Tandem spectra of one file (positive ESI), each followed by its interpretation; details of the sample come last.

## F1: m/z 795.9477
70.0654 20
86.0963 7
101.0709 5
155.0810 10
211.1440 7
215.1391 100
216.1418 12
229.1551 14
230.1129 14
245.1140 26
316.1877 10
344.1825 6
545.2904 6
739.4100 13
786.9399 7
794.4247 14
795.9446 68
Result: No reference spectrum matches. Formula: undetermined. Low-mass fragments fit 155.0810 C7H11N2O2+, 101.0709 C4H9N2O+, 86.0963 C5H12N+, 70.0654 C4H8N+. Commonly read as 70.0654 (proline immonium), though other structures fit. RT = 7.3 min

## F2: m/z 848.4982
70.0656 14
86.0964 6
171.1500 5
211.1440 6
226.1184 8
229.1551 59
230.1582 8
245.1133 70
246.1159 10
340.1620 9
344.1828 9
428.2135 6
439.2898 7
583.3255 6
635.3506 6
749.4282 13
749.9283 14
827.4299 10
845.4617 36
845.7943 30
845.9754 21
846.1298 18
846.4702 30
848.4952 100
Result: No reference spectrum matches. Formula: undetermined. Low-mass fragments fit 86.0964 C5H12N+, 70.0656 C4H8N+. Commonly read as 70.0656 (proline immonium), though other structures fit. RT = 7.7 min

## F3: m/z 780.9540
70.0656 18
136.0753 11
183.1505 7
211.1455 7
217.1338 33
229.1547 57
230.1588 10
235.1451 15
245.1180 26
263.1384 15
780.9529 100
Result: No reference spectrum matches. Formula: undetermined. Low-mass fragments fit 136.0753 C8H10NO+, 70.0656 C4H8N+. Commonly read as 136.0753 (tyrosine immonium), 70.0656 (proline immonium), though other structures fit. RT = 8.0 min

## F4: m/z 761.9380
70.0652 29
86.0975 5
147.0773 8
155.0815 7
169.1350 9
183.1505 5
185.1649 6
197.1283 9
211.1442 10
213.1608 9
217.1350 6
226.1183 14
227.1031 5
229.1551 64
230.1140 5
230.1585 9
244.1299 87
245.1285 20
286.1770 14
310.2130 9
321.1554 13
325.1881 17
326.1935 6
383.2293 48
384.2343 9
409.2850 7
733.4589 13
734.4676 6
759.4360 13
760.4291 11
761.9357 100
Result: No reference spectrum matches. Formula: undetermined. Low-mass fragments fit 155.0815 C7H11N2O2+, 70.0652 C4H8N+. Commonly read as 70.0652 (proline immonium), though other structures fit. RT = 7.5 min

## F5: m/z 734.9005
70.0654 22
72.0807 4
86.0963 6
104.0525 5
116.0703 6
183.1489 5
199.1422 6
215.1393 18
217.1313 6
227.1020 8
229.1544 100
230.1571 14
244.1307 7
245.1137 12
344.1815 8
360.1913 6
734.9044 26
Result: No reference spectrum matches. Formula: undetermined. Low-mass fragments fit 116.0703 C5H10NO2+, 86.0963 C5H12N+, 70.0654 C4H8N+. Commonly read as 70.0654 (proline immonium), though other structures fit. RT = 7.3 min

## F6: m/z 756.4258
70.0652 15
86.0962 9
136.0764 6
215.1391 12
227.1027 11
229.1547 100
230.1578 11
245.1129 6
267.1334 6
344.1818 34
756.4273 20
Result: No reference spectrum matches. Formula: undetermined. Low-mass fragments fit 86.0962 C5H12N+, 70.0652 C4H8N+. RT = 7.8 min

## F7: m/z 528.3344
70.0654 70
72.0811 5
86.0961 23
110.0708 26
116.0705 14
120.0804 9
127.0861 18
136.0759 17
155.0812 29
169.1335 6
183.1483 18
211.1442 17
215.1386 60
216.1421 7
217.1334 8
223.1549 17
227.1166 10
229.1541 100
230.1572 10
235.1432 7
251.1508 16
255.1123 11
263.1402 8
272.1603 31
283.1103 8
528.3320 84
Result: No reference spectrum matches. Formula: undetermined. Low-mass fragments fit 169.1335 C9H17N2O+, 155.0812 C7H11N2O2+, 136.0759 C8H10NO+, 127.0861 C6H11N2O+, 116.0705 C5H10NO2+, 110.0708 C5H8N3+, 86.0961 C5H12N+, 72.0811 C4H10N+, 70.0654 C4H8N+. Commonly read as 136.0759 (tyrosine immonium), 110.0708 (histidine immonium), 86.0961 (leucine or isoleucine immonium), though other structures fit. RT = 6.8 min

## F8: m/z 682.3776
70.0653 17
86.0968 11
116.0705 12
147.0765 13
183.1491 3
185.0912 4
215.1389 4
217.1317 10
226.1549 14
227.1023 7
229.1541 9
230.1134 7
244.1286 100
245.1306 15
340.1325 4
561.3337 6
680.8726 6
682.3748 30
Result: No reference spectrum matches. Formula: undetermined. Low-mass fragments fit 147.0765 C5H11N2O3+, 116.0705 C5H10NO2+, 86.0968 C5H12N+, 70.0653 C4H8N+. Commonly read as 70.0653 (proline immonium), though other structures fit. RT = 7.0 min

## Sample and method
Mass spectrometer: impact II
Run details: extract: ethyl acetate (100%); material: LB culture medium; medium: LB; run type: medium control
